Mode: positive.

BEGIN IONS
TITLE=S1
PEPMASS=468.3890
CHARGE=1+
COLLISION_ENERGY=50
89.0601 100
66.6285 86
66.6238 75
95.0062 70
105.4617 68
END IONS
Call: Ion formula C24H54NO7+; adduct and structure open. A better scan would help confirm this. Some main peaks are unassigned, so the spectrum may be mixed. RT 178 s.

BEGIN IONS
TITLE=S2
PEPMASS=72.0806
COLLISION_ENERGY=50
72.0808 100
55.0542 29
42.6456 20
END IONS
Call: Ion formula C4H10N+; adduct and structure open. A better scan would help confirm this. (p = 0.98). RT 178 s.
Peak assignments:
  55.0542 C4H7+
  72.0808 precursor

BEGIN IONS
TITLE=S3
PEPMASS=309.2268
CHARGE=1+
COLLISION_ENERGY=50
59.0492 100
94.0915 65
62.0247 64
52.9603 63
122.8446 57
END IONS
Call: Ion formula C15H33O6+; adduct and structure open. A better scan would help confirm this. Some main peaks are unassigned, so the spectrum may be mixed. RT 180 s.

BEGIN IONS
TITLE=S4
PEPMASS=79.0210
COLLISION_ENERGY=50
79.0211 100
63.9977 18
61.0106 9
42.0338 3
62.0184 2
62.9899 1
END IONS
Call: Likely Dimethyl sulfoxide, C[S+](C)[O-] (C2H6OS, [M+H]+). (p = 0.89). RT 180 s.
Peak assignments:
  61.0106 C2H5S+
  62.9899 CH3OS+
  79.0211 precursor
Ranked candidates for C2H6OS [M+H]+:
  Dimethyl sulfoxide, C[S+](C)[O-], p=0.89
  none of these, p=0.11

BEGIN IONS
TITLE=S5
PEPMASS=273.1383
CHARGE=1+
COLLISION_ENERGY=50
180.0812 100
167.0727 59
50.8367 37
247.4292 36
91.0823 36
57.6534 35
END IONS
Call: Ion formula C19H17N2+; adduct and structure open. A better scan would help confirm this. (p = 0.97). RT 180 s.
Peak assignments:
  167.0727 C12H9N+•
  180.0812 C13H10N+
Ranked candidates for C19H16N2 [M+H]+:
  9-(2-pyridin-2-ylethyl)carbazole, c1ccc(CCn2c3ccccc3c3ccccc32)nc1, p=0.07
  9-(2-pyridin-4-ylethyl)carbazole, c1ccc2c(c1)c1ccccc1n2CCc1ccncc1, p=0.05
  none of these, p=0.88

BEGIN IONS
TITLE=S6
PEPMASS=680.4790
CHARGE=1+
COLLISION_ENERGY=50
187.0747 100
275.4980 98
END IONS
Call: Ion formula probably C42H67NO4P+. Another ion of the same compound would help confirm this. RT 180 s.

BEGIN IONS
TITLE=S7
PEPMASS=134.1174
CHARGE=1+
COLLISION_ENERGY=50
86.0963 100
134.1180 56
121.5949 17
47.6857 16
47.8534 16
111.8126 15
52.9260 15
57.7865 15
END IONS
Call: Ion C6H16NO2+, likely [M+H]+ of C6H15NO2; structure open. (p = 0.76). RT 180 s.
Peak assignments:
  86.0963 C5H12N+
  134.1180 precursor

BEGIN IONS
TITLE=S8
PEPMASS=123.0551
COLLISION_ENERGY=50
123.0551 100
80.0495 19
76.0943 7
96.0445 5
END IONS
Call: Ion C6H7N2O+, likely [M+H]+ of C6H6N2O; structure open. (p = 0.83). RT 181 s.
Peak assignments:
  80.0495 C5H6N+
  96.0445 C5H6NO+
  123.0551 precursor
Ranked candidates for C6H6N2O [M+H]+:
  Nicotinamide, NC(=O)c1cccnc1, p=0.49
  Isonicotinamide, NC(=O)c1ccncc1, p=0.19
  CC1=NNC(=O)C12C=C2 (in silico), p=0.03
  none of these, p=0.29

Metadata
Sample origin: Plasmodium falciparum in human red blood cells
Mass spectrometer: Thermo Orbitrap Exploris 240
Sample: material: red blood cells; health: infected; dose: 41 µM; time: 12 h; strain: PfD7-GFP; chromatography: HILIC; Atlantis Premier BEH Z-HILIC (100 x 2.1mm, 1.7um)
Data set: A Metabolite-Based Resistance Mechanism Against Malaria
